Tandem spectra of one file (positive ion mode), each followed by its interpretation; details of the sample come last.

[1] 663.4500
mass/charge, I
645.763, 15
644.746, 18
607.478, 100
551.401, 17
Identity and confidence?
Composition C42H64O4P+; not identified further. A better scan would help confirm this. Elutes at 65.9 min.

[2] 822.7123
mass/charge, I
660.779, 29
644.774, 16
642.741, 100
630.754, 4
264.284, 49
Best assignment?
Composition C50H96NO7+; not identified further. A better scan would help confirm this. Much of the strong signal is not assigned to this ion. Elutes at 65.9 min.

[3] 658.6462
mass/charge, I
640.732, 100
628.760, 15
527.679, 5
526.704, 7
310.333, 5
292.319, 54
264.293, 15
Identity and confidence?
Composition C44H84NO2+; not identified further. A better scan would help confirm this. Much of the strong signal is not assigned to this ion. Elutes at 66.0 min.

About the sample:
Organism or sample type: Homo sapiens
Instrument: LTQ Orbitrap Velos
Time: 0 h
Method: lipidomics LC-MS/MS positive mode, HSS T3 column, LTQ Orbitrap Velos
Treatment: mock infection
Material: primary human airway epithelial cells
Project: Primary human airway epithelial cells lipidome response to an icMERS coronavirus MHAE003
